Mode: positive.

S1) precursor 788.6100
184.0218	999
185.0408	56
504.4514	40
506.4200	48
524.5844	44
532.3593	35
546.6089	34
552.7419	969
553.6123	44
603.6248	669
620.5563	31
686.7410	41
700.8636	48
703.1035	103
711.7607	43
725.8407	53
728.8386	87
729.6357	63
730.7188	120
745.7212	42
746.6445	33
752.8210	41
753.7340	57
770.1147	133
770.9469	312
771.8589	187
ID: Best ion formula, uncertain: C44H85NO8P+. The selected precursor is its M+2 isotope peak. Eluted at 84.0 min.

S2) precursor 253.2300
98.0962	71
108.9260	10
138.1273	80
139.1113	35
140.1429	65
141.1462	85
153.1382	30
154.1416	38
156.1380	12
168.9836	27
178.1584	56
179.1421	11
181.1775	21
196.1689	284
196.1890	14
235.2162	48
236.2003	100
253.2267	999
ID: Unassigned. Eluted at 82.7 min.

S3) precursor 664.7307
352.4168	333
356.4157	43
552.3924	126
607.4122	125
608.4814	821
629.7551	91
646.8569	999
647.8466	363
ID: Reads as inorganic or metal-containing ion. Eluted at 84.2 min.

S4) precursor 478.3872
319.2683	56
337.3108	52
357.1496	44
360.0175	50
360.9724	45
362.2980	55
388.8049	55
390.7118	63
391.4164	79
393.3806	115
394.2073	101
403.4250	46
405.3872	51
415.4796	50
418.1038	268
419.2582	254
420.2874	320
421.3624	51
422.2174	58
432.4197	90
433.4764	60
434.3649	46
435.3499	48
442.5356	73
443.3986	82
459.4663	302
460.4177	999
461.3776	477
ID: Best ion formula, uncertain: C29H52NO4+. Much of the strong signal is not assigned to this ion. Eluted at 79.9 min.

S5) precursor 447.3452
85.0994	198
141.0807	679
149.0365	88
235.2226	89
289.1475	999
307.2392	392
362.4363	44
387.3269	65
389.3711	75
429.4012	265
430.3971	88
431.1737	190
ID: Best ion formula, uncertain: C28H47O4+. Much of the strong signal is not assigned to this ion. Eluted at 79.3 min.

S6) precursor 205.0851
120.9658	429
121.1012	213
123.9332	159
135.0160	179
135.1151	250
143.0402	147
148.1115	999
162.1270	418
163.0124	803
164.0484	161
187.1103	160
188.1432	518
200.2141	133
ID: Fragments with one fitting formula: 121.1012 C9H13+. Eluted at 79.8 min.

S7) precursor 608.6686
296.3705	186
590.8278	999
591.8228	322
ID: Reads as inorganic or metal-containing ion. A better scan would help confirm this. Eluted at 81.8 min.

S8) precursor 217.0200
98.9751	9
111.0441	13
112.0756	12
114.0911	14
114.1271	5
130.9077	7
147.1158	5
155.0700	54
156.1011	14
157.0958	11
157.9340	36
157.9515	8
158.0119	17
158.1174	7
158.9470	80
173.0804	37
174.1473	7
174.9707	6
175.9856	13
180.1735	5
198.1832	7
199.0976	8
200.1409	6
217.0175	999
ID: Unknown. Eluted at 81.7 min.

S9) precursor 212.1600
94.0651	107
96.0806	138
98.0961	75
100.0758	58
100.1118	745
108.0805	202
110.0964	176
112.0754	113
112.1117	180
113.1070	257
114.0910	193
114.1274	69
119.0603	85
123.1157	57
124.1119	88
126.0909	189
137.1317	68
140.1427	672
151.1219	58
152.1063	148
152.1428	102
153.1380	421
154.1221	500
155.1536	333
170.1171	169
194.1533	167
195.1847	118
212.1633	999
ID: Fragments with one fitting formula: 137.1317 C10H17+, 114.1274 C7H16N+, 100.1118 C6H14N+. Eluted at 83.4 min.

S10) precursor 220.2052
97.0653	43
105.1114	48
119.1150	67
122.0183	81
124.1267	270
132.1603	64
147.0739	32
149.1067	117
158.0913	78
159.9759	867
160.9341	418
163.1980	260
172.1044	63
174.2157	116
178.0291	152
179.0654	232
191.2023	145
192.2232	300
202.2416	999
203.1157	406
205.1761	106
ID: No confident match or formula. Eluted at 84.2 min.

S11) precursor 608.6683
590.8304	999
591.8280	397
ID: Best ion formula, uncertain: C41H86NO+. A better scan would help confirm this. Eluted at 82.9 min.

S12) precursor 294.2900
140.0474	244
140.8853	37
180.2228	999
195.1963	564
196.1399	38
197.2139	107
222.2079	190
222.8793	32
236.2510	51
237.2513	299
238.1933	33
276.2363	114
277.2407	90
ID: The ion is C18H36N3+. A better scan would help confirm this. Much of the strong signal is not assigned to this ion. Eluted at 83.8 min.

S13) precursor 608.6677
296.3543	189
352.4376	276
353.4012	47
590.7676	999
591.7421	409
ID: Best ion formula, uncertain: C41H86NO+. Eluted at 80.8 min.

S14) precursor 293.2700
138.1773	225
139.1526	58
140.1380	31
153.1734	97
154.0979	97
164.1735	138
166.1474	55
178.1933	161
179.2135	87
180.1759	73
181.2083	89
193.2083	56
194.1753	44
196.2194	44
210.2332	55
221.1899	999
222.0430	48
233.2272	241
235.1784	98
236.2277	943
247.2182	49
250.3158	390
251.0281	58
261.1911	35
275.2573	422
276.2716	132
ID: The ion is C17H33N4+. A better scan would help confirm this. Much of the strong signal is not assigned to this ion. Eluted at 83.9 min.

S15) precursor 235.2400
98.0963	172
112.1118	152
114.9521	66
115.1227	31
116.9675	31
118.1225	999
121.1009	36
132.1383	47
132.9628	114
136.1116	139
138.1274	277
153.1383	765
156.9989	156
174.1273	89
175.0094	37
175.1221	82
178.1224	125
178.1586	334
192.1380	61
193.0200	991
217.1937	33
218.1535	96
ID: Possibly a dimer of the ion at 118.1225. Eluted at 82.8 min.

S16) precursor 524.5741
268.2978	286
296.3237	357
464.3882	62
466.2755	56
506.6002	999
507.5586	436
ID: Best ion formula, uncertain: C35H74NO+. Eluted at 82.0 min.

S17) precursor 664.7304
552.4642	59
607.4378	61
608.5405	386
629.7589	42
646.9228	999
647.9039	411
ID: Reads as inorganic or metal-containing ion. Eluted at 80.1 min.

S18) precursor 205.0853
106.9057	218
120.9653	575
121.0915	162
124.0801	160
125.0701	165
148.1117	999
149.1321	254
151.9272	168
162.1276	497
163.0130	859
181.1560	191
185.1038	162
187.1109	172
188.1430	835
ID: Unassigned. Eluted at 83.9 min.

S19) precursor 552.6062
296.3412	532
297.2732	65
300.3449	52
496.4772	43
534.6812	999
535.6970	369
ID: Reads as inorganic or metal-containing ion. Eluted at 83.1 min.

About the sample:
Source: Homo sapiens
Instrument: LTQ Orbitrap Velos
This injection: treatment: mock infection; time: 48 h; material: primary human airway epithelial cells; method: lipidomics LC-MS/MS positive mode, HSS T3 column, LTQ Orbitrap Velos
Dataset: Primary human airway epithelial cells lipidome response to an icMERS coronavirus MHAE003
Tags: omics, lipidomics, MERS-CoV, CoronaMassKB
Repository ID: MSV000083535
